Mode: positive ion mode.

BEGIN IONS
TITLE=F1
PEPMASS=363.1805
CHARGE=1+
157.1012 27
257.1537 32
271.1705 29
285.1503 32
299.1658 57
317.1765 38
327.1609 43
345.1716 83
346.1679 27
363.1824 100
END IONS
Ion C20H27O6+, likely [M+H]+ of C20H26O6; structure open. (p = 0.94). RT = 6.6 min.
Peak formulas, by exact mass: 157.1012 C12H13+ | 257.1537 C17H21O2+ | 271.1705 C18H23O2+ (C2H4O4 lost) | 363.1824 precursor

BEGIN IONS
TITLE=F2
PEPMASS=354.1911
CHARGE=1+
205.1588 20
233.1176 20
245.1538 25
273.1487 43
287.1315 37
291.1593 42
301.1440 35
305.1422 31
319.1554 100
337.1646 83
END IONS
Ion C18H28NO6+, likely [M+NH4]+ of C18H24O6; structure open. (p = 0.95). RT = 6.8 min.
Peak formulas, by exact mass: 205.1588 C14H21O+ | 233.1176 C14H17O3+ | 245.1538 C16H21O2+ | 273.1487 C17H21O3+ (CH7NO3 lost) | 291.1593 C17H23O4+ (CH5NO2 lost) | 301.1440 C18H21O4+ (2 H2O + NH3 lost) | 337.1646 C18H25O6+ (NH3 lost)

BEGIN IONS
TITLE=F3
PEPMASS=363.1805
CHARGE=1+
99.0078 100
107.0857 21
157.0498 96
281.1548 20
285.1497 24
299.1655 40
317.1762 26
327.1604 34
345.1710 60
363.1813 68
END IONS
Ion C20H27O6+, likely [M+H]+ of C20H26O6; structure open. (p = 0.84). RT = 7.0 min.
Peak formulas, by exact mass: 99.0078 C4H3O3+ | 107.0857 C8H11+ | 157.0498 C7H9O4+ | 281.1548 C19H21O2+ (CH6O4 lost) | 285.1497 C18H21O3+ (C2H6O3 lost) | 327.1604 C20H23O4+ (2 H2O lost) | 345.1710 C20H25O5+ (H2O lost) | 363.1813 precursor

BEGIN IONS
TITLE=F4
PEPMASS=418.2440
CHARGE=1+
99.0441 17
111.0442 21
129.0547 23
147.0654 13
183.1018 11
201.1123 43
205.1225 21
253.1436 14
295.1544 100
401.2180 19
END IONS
Ion formula C20H36NO8+; adduct and structure open. (p = 0.98). RT = 7.0 min.
Peak formulas, by exact mass: 99.0441 C5H7O2+ | 111.0442 C6H7O2+ | 129.0547 C6H9O3+ | 147.0654 C6H11O4+ | 183.1018 C10H15O3+ | 201.1123 C10H17O4+ | 205.1225 C13H17O2+ | 253.1436 C14H21O4+ | 401.2180 C20H33O8+ (NH3 lost)

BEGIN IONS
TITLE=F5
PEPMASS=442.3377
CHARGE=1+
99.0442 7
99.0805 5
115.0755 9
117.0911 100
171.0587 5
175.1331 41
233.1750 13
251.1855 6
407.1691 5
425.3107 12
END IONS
[M+NH4]+ of C21H44O8, probably PPG (7), CC(O)COC(C)COC(C)COC(C)COC(C)COC(C)COC(C)CO. (p = 0.73). RT = 7.1 min.
Structure candidates for C21H44O8 [M+NH4]+, most likely first: PPG (7), CC(O)COC(C)COC(C)COC(C)COC(C)COC(C)COC(C)CO, p=0.73 | CC(O)COCC(C)OCC(C)OCC(C)OCC(C)OCC(C)OCC(C)O, p=0.04 | not listed, p=0.23
Peak formulas, by exact mass: 99.0442 C5H7O2+ | 99.0805 C6H11O+ | 115.0755 C6H11O2+ | 117.0911 C6H13O2+ | 175.1331 C9H19O3+ | 233.1750 C12H25O4+ | 251.1855 C12H27O5+ | 425.3107 C21H45O8+ (NH3 lost)

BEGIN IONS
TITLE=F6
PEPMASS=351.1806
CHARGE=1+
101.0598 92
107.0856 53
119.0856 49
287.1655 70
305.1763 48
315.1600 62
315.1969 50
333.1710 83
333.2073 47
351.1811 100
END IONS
Ion C19H27O6+, likely [M+H]+ of C19H26O6; structure open. (p = 0.88). RT = 7.4 min.
Peak formulas, by exact mass: 101.0598 C5H9O2+ | 107.0856 C8H11+ | 119.0856 C9H11+ | 315.1600 C19H23O4+ (2 H2O lost) | 333.1710 C19H25O5+ (H2O lost) | 351.1811 precursor

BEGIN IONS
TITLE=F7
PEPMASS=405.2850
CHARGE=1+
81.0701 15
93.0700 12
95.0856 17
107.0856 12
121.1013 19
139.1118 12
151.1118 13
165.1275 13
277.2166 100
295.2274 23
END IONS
A weak lead: MG 18:1;O3, C21H40O7, [M+H]+. (p = 0.53). RT = 7.6 min.
Peak formulas, by exact mass: 81.0701 C6H9+ | 93.0700 C7H9+ | 95.0856 C7H11+ | 107.0856 C8H11+ | 121.1013 C9H13+ | 139.1118 C9H15O+ | 151.1118 C10H15O+ | 165.1275 C11H17O+ | 277.2166 C18H29O2+ | 295.2274 C18H31O3+

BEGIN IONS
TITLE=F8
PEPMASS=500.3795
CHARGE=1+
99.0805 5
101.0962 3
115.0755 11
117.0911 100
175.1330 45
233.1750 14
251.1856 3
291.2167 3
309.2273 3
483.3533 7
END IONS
[M+NH4]+ of C24H50O9, probably PPG (8), CC(O)COC(C)COC(C)COC(C)COC(C)COC(C)COC(C)COC(C)CO. (p = 0.77). RT = 7.9 min.
Structure candidates for C24H50O9 [M+NH4]+, most likely first: PPG (8), CC(O)COC(C)COC(C)COC(C)COC(C)COC(C)COC(C)COC(C)CO, p=0.77 | OCCCOCCCOCCCOCCCOCCCOCCCOCCCOCCCO, p=0.05 | CC(O)COC(C)COC(C)COC(C)COCC(C)OCC(C)OCC(C)OCC(C)O, p=0.04 | not listed, p=0.14
Peak formulas, by exact mass: 99.0805 C6H11O+ | 115.0755 C6H11O2+ | 117.0911 C6H13O2+ | 175.1330 C9H19O3+ | 233.1750 C12H25O4+ | 483.3533 C24H51O9+ (NH3 lost)

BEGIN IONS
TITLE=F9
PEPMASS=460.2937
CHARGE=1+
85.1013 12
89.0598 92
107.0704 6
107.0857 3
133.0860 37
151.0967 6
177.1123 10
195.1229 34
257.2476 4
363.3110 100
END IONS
[M+NH4]+ of C20H42O8S; probably CCCCCCCCCCCCOCCOCCOCCOCCOS(=O)(=O)O or a near isomer. (p = 0.74). RT = 7.9 min.
Structure candidates for C20H42O8S [M+NH4]+, most likely first: CCCCCCCCCCCCOCCOCCOCCOCCOS(=O)(=O)O, p=0.74 | not listed, p=0.26
Peak formulas, by exact mass: 85.1013 C6H13+ | 89.0598 C4H9O2+ | 107.0704 C4H11O3+ | 133.0860 C6H13O3+ | 151.0967 C6H15O4+ | 177.1123 C8H17O4+ | 195.1229 C8H19O5+ | 257.2476 C16H33O2+ | 363.3110 C20H43O5+ (H3NO3S lost)

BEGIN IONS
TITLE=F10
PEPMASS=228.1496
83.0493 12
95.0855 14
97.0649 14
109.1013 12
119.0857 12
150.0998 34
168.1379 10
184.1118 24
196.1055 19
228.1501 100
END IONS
Best ion formula, uncertain: C14H18N3+. A better scan would help confirm this. RT = 8.0 min

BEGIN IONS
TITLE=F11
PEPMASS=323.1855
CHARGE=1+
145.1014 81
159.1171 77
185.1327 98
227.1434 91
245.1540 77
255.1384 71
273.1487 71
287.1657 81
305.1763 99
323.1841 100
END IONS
Ion C18H27O5+, likely [M+H]+ of C18H26O5; structure open. (p = 0.87). RT = 8.1 min.
Peak formulas, by exact mass: 145.1014 C11H13+ | 159.1171 C12H15+ | 185.1327 C14H17+ | 227.1434 C16H19O+ (C2H8O4 lost) | 245.1540 C16H21O2+ (C2H6O3 lost) | 255.1384 C17H19O2+ (CH8O3 lost) | 273.1487 C17H21O3+ (CH6O2 lost) | 323.1841 precursor

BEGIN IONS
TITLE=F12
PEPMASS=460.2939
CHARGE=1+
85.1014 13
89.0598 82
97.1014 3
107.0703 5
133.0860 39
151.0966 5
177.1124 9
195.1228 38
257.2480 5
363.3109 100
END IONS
[M+NH4]+ of C20H42O8S; probably CCCCCCCCCCCCOCCOCCOCCOCCOS(=O)(=O)O or a near isomer. (p = 0.75). RT = 8.1 min.
Structure candidates for C20H42O8S [M+NH4]+, most likely first: CCCCCCCCCCCCOCCOCCOCCOCCOS(=O)(=O)O, p=0.75 | not listed, p=0.25
Peak formulas, by exact mass: 85.1014 C6H13+ | 89.0598 C4H9O2+ | 107.0703 C4H11O3+ | 133.0860 C6H13O3+ | 151.0966 C6H15O4+ | 177.1124 C8H17O4+ | 195.1228 C8H19O5+ | 257.2480 C16H33O2+ | 363.3109 C20H43O5+ (H3NO3S lost)

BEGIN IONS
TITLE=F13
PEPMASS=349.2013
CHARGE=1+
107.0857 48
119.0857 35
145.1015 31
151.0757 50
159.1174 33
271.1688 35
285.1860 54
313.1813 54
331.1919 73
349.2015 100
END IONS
Ion C20H29O5+, likely [M+H]+ of C20H28O5; structure open. (p = 0.89). RT = 8.1 min.
Peak formulas, by exact mass: 107.0857 C8H11+ | 119.0857 C9H11+ | 145.1015 C11H13+ | 151.0757 C9H11O2+ | 159.1174 C12H15+ | 271.1688 C18H23O2+ (C2H6O3 lost) | 285.1860 C19H25O2+ (CH2O2 + H2O lost) | 349.2015 precursor

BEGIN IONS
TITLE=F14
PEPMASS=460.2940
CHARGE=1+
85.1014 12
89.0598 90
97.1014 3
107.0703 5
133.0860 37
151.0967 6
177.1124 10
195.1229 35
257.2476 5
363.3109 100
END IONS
[M+NH4]+ of C20H42O8S; probably CCCCCCCCCCCCOCCOCCOCCOCCOS(=O)(=O)O or a near isomer. (p = 0.75). RT = 8.2 min.
Structure candidates for C20H42O8S [M+NH4]+, most likely first: CCCCCCCCCCCCOCCOCCOCCOCCOS(=O)(=O)O, p=0.75 | not listed, p=0.25
Peak formulas, by exact mass: 85.1014 C6H13+ | 89.0598 C4H9O2+ | 107.0703 C4H11O3+ | 133.0860 C6H13O3+ | 151.0967 C6H15O4+ | 177.1124 C8H17O4+ | 195.1229 C8H19O5+ | 257.2476 C16H33O2+ | 363.3109 C20H43O5+ (H3NO3S lost)

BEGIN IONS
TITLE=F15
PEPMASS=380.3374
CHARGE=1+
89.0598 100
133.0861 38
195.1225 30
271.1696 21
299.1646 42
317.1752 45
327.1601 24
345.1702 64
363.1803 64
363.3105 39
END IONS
[M+NH4]+ of C20H42O5; probably 3,6,9,12-Tetraoxatetracosan-1-ol, CCCCCCCCCCCCOCCOCCOCCOCCO or a near isomer. Much of the strong signal is not assigned to this ion. RT = 8.3 min

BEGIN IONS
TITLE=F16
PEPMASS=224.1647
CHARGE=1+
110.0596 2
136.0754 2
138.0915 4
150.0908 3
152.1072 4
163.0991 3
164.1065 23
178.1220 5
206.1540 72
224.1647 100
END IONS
Ion C13H22NO2+, likely [M+H]+ of C13H21NO2; structure open. (p = 0.84). RT = 8.4 min.
Peak formulas, by exact mass: 138.0915 C8H12NO+ (C5H10O lost) | 150.0908 C9H12NO+ (C4H10O lost) | 152.1072 C9H14NO+ (C4H8O lost) | 164.1065 C10H14NO+ (C3H8O lost) | 178.1220 C11H16NO+ (C2H6O lost) | 206.1540 C13H20NO+ (H2O lost) | 224.1647 precursor

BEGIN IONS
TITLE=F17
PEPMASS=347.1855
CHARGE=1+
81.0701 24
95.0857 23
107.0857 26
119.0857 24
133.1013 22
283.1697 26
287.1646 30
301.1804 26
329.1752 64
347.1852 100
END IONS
Ion formula C20H27O5+; adduct and structure open. A better scan would help confirm this. (p = 0.98). RT = 8.4 min.
Peak formulas, by exact mass: 81.0701 C6H9+ | 95.0857 C7H11+ | 107.0857 C8H11+ | 119.0857 C9H11+ | 133.1013 C10H13+ | 283.1697 C19H23O2+ (CH2O2 + H2O lost) | 287.1646 C18H23O3+ (C2H4O2 lost) | 301.1804 C19H25O3+ (CH2O2 lost) | 329.1752 C20H25O4+ (H2O lost) | 347.1852 precursor

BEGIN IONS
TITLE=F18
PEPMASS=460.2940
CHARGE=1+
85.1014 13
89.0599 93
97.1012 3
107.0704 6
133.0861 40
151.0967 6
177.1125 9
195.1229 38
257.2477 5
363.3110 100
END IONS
[M+NH4]+ of C20H42O8S; probably CCCCCCCCCCCCOCCOCCOCCOCCOS(=O)(=O)O or a near isomer. Likely class: Organic sulfuric acids and derivatives. (p = 0.75). RT = 8.5 min.
Structure candidates for C20H42O8S [M+NH4]+, most likely first: CCCCCCCCCCCCOCCOCCOCCOCCOS(=O)(=O)O, p=0.75 | not listed, p=0.25
Peak formulas, by exact mass: 85.1014 C6H13+ | 89.0599 C4H9O2+ | 107.0704 C4H11O3+ | 133.0861 C6H13O3+ | 151.0967 C6H15O4+ | 177.1125 C8H17O4+ | 195.1229 C8H19O5+ | 257.2477 C16H33O2+ | 363.3110 C20H43O5+ (H3NO3S lost)

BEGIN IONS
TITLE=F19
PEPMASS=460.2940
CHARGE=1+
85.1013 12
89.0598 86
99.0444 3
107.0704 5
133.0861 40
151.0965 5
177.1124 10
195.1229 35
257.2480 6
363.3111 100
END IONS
[M+NH4]+ of C20H42O8S; probably CCCCCCCCCCCCOCCOCCOCCOCCOS(=O)(=O)O or a near isomer. (p = 0.74). RT = 8.6 min.
Structure candidates for C20H42O8S [M+NH4]+, most likely first: CCCCCCCCCCCCOCCOCCOCCOCCOS(=O)(=O)O, p=0.74 | not listed, p=0.26
Peak formulas, by exact mass: 85.1013 C6H13+ | 89.0598 C4H9O2+ | 107.0704 C4H11O3+ | 133.0861 C6H13O3+ | 151.0965 C6H15O4+ | 177.1124 C8H17O4+ | 195.1229 C8H19O5+ | 257.2480 C16H33O2+ | 363.3111 C20H43O5+ (H3NO3S lost)

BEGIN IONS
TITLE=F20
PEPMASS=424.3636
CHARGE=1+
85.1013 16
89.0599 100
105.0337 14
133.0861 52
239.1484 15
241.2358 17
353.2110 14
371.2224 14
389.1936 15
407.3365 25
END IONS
Tentatively Laureth-5, CCCCCCCCCCCCOCCOCCOCCOCCOCCO or a related isomer (C22H46O6, [M+NH4]+). Likely class: Organooxygen compounds. (p = 0.69). RT = 8.7 min.
Structure candidates for C22H46O6 [M+NH4]+, most likely first: Laureth-5, CCCCCCCCCCCCOCCOCCOCCOCCOCCO, p=0.43 | CCCCCCCCCCCCC(O)COCCOCCOCCOCCO, p=0.04 | not listed, p=0.53
Peak formulas, by exact mass: 85.1013 C6H13+ | 105.0337 C7H5O+ | 239.1484 C10H23O6+ | 407.3365 C22H47O6+ (NH3 lost)

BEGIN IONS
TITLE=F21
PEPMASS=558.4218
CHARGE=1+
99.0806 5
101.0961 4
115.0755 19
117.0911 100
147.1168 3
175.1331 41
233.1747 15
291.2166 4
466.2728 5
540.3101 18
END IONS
[M+NH4]+ of C27H56O10; probably PPG (9), CC(O)COC(C)COC(C)COC(C)COC(C)COC(C)COC(C)COC(C)COC(C)CO or a near isomer. Likely class: Organooxygen compounds. (p = 0.82). RT = 8.7 min.
Structure candidates for C27H56O10 [M+NH4]+, most likely first: PPG (9), CC(O)COC(C)COC(C)COC(C)COC(C)COC(C)COC(C)COC(C)COC(C)CO, p=0.37 | not listed, p=0.63
Peak formulas, by exact mass: 99.0806 C6H11O+ | 115.0755 C6H11O2+ | 117.0911 C6H13O2+ | 175.1331 C9H19O3+ | 233.1747 C12H25O4+ | 291.2166 C15H31O5+

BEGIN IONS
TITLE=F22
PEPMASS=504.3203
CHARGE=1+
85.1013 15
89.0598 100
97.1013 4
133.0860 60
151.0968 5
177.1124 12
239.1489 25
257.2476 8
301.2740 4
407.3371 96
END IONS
[M+NH4]+ of C22H46O9S; probably C12-alkyl-5-ethoxy-sulfate, CCCCCCCCCCCCOCCOCCOCCOCCOCCOS(=O)(=O)O or a near isomer. (p = 0.74). RT = 8.7 min.
Structure candidates for C22H46O9S [M+NH4]+, most likely first: C12-alkyl-5-ethoxy-sulfate, CCCCCCCCCCCCOCCOCCOCCOCCOCCOS(=O)(=O)O, p=0.74 | not listed, p=0.26
Peak formulas, by exact mass: 85.1013 C6H13+ | 89.0598 C4H9O2+ | 133.0860 C6H13O3+ | 151.0968 C6H15O4+ | 177.1124 C8H17O4+ | 239.1489 C10H23O6+ | 257.2476 C16H33O2+ | 301.2740 C18H37O3+ | 407.3371 C22H47O6+ (H3NO3S lost)

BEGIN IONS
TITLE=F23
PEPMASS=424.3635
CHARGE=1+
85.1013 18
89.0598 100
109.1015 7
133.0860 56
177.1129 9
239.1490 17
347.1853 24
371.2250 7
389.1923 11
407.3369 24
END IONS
[M+NH4]+ of C22H46O6; probably Laureth-5, CCCCCCCCCCCCOCCOCCOCCOCCOCCO or a near isomer. (p = 0.72). RT = 8.8 min.
Structure candidates for C22H46O6 [M+NH4]+, most likely first: Laureth-5, CCCCCCCCCCCCOCCOCCOCCOCCOCCO, p=0.43 | not listed, p=0.57
Peak formulas, by exact mass: 85.1013 C6H13+ | 109.1015 C8H13+ | 239.1490 C10H23O6+ | 407.3369 C22H47O6+ (NH3 lost)

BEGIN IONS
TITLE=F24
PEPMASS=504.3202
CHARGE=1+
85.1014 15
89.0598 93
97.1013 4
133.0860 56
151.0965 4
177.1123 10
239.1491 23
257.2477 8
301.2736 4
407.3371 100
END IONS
[M+NH4]+ of C22H46O9S; probably C12-alkyl-5-ethoxy-sulfate, CCCCCCCCCCCCOCCOCCOCCOCCOCCOS(=O)(=O)O or a near isomer. (p = 0.74). RT = 8.8 min.
Structure candidates for C22H46O9S [M+NH4]+, most likely first: C12-alkyl-5-ethoxy-sulfate, CCCCCCCCCCCCOCCOCCOCCOCCOCCOS(=O)(=O)O, p=0.74 | not listed, p=0.26
Peak formulas, by exact mass: 85.1014 C6H13+ | 89.0598 C4H9O2+ | 97.1013 C7H13+ | 133.0860 C6H13O3+ | 151.0965 C6H15O4+ | 177.1123 C8H17O4+ | 239.1491 C10H23O6+ | 257.2477 C16H33O2+ | 407.3371 C22H47O6+ (H3NO3S lost)

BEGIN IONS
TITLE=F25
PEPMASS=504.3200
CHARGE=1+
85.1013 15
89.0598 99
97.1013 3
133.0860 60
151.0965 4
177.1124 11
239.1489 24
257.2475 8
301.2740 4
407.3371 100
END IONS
[M+NH4]+ of C22H46O9S; probably C12-alkyl-5-ethoxy-sulfate, CCCCCCCCCCCCOCCOCCOCCOCCOCCOS(=O)(=O)O or a near isomer. (p = 0.74). RT = 8.9 min.
Structure candidates for C22H46O9S [M+NH4]+, most likely first: C12-alkyl-5-ethoxy-sulfate, CCCCCCCCCCCCOCCOCCOCCOCCOCCOS(=O)(=O)O, p=0.74 | not listed, p=0.26
Peak formulas, by exact mass: 85.1013 C6H13+ | 89.0598 C4H9O2+ | 133.0860 C6H13O3+ | 177.1124 C8H17O4+ | 239.1489 C10H23O6+ | 257.2475 C16H33O2+ | 301.2740 C18H37O3+ | 407.3371 C22H47O6+ (H3NO3S lost)

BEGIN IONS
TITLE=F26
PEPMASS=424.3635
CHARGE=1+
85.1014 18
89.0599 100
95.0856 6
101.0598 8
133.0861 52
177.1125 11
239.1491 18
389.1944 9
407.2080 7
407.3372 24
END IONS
[M+NH4]+ of C22H46O6; probably Laureth-5, CCCCCCCCCCCCOCCOCCOCCOCCOCCO or a near isomer. (p = 0.76). RT = 8.9 min.
Structure candidates for C22H46O6 [M+NH4]+, most likely first: Laureth-5, CCCCCCCCCCCCOCCOCCOCCOCCOCCO, p=0.76 | not listed, p=0.24
Peak formulas, by exact mass: 85.1014 C6H13+ | 95.0856 C7H11+ | 101.0598 C5H9O2+ | 239.1491 C10H23O6+ | 407.3372 C22H47O6+ (NH3 lost)

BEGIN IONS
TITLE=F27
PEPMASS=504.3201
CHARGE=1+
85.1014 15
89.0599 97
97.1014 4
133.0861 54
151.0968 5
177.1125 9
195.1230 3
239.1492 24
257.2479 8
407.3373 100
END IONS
[M+NH4]+ of C22H46O9S; probably C12-alkyl-5-ethoxy-sulfate, CCCCCCCCCCCCOCCOCCOCCOCCOCCOS(=O)(=O)O or a near isomer. (p = 0.74). RT = 9.0 min.
Structure candidates for C22H46O9S [M+NH4]+, most likely first: C12-alkyl-5-ethoxy-sulfate, CCCCCCCCCCCCOCCOCCOCCOCCOCCOS(=O)(=O)O, p=0.74 | not listed, p=0.26
Peak formulas, by exact mass: 85.1014 C6H13+ | 89.0599 C4H9O2+ | 97.1014 C7H13+ | 133.0861 C6H13O3+ | 151.0968 C6H15O4+ | 177.1125 C8H17O4+ | 239.1492 C10H23O6+ | 257.2479 C16H33O2+ | 407.3373 C22H47O6+ (H3NO3S lost)

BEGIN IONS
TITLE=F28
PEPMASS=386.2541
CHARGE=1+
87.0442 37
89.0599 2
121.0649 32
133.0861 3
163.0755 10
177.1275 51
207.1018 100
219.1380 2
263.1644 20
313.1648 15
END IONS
[M+NH4]+ of C20H32O6, probably Cc1cc(CCC(=O)OCCOCCOCCO)cc(C(C)(C)C)c1O. (p = 0.80). RT = 9.0 min.
Structure candidates for C20H32O6 [M+NH4]+, most likely first: Cc1cc(CCC(=O)OCCOCCOCCO)cc(C(C)(C)C)c1O, p=0.80 | not listed, p=0.20
Peak formulas, by exact mass: 87.0442 C4H7O2+ | 121.0649 C8H9O+ | 163.0755 C10H11O2+ | 177.1275 C12H17O+ | 207.1018 C12H15O3+ | 313.1648 C16H25O6+ (C4H11N lost)

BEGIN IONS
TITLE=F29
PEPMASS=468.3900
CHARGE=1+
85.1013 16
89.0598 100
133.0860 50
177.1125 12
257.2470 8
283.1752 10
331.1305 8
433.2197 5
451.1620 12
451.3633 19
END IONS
Ion C24H54NO7+, likely [M+NH4]+ of C24H50O7; structure open. (p = 0.76). RT = 9.0 min.
Structure candidates for C24H50O7 [M+NH4]+, most likely first: Hexaethylene glycol monododecyl ether, CCCCCCCCCCCCOCCOCCOCCOCCOCCOCCO, p=0.38 | CCCCCCCCCCC(C)OCCOCCOCCOCCOCCOCCO (in silico), p=0.05 | not listed, p=0.57
Peak formulas, by exact mass: 85.1013 C6H13+ | 257.2470 C16H33O2+ | 283.1752 C12H27O7+ | 451.3633 C24H51O7+ (NH3 lost)

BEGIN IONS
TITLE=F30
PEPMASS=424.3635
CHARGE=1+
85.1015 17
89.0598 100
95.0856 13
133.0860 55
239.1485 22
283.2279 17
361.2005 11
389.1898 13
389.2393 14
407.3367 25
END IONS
[M+NH4]+ of C22H46O6; probably Laureth-5, CCCCCCCCCCCCOCCOCCOCCOCCOCCO or a near isomer. (p = 0.74). RT = 9.1 min.
Structure candidates for C22H46O6 [M+NH4]+, most likely first: Laureth-5, CCCCCCCCCCCCOCCOCCOCCOCCOCCO, p=0.43 | not listed, p=0.57
Peak formulas, by exact mass: 85.1015 C6H13+ | 95.0856 C7H11+ | 239.1485 C10H23O6+ | 407.3367 C22H47O6+ (NH3 lost)

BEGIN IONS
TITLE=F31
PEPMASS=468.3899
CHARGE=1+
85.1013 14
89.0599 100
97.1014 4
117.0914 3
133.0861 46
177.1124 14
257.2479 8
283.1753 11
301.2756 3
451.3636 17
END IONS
Ion C24H54NO7+, likely [M+NH4]+ of C24H50O7; structure open. (p = 0.80). RT = 9.1 min.
Structure candidates for C24H50O7 [M+NH4]+, most likely first: Hexaethylene glycol monododecyl ether, CCCCCCCCCCCCOCCOCCOCCOCCOCCOCCO, p=0.38 | CCCCCCCCCCC(C)OCCOCCOCCOCCOCCOCCO (in silico), p=0.05 | not listed, p=0.57
Peak formulas, by exact mass: 85.1013 C6H13+ | 97.1014 C7H13+ | 257.2479 C16H33O2+ | 283.1753 C12H27O7+ | 451.3636 C24H51O7+ (NH3 lost)

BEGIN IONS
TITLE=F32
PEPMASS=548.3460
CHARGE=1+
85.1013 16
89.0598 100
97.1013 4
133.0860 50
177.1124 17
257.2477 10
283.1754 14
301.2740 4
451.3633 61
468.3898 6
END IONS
Tentatively CCCCCCCCCCCCOCCOCCOCCOCCOCCOCCOS(=O)(=O)O or a related isomer (C24H50O10S, [M+NH4]+). (p = 0.70). RT = 9.2 min.
Structure candidates for C24H50O10S [M+NH4]+, most likely first: CCCCCCCCCCCCOCCOCCOCCOCCOCCOCCOS(=O)(=O)O, p=0.70 | not listed, p=0.30
Peak formulas, by exact mass: 85.1013 C6H13+ | 89.0598 C4H9O2+ | 97.1013 C7H13+ | 133.0860 C6H13O3+ | 177.1124 C8H17O4+ | 257.2477 C16H33O2+ | 283.1754 C12H27O7+ | 301.2740 C18H37O3+ | 451.3633 C24H51O7+ (H3NO3S lost)

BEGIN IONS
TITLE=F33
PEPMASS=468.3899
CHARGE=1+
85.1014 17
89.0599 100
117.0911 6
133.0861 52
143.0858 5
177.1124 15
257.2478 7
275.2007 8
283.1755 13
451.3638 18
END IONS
Ion C24H54NO7+, likely [M+NH4]+ of C24H50O7; structure open. (p = 0.80). RT = 9.2 min.
Structure candidates for C24H50O7 [M+NH4]+, most likely first: Hexaethylene glycol monododecyl ether, CCCCCCCCCCCCOCCOCCOCCOCCOCCOCCO, p=0.38 | CCCCCCCCCCC(C)OCCOCCOCCOCCOCCOCCO (in silico), p=0.05 | not listed, p=0.57
Peak formulas, by exact mass: 85.1014 C6H13+ | 117.0911 C6H13O2+ | 143.0858 C11H11+ | 257.2478 C16H33O2+ | 283.1755 C12H27O7+ | 451.3638 C24H51O7+ (NH3 lost)

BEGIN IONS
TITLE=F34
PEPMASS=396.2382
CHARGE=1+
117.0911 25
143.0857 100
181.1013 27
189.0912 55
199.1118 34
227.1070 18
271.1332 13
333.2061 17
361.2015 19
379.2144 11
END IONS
Ion C21H34NO6+, likely [M+NH4]+ of C21H30O6; structure open. (p = 0.84). RT = 9.2 min.
Peak formulas, by exact mass: 117.0911 C6H13O2+ | 143.0857 C11H11+ | 181.1013 C14H13+ | 189.0912 C12H13O2+ | 199.1118 C14H15O+ | 333.2061 C20H29O4+ (CH5NO2 lost) | 361.2015 C21H29O5+ (H2O + NH3 lost)

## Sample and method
Source given for the study: environmental samples
Instrument: Q Exactive
Study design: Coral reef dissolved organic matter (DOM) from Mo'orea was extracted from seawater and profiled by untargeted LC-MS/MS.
Material: seawater DOM (PPL extract)
Setting: coral reef, Mo'orea
Method: Q Exactive LC-MS/MS, PPL extract
Study: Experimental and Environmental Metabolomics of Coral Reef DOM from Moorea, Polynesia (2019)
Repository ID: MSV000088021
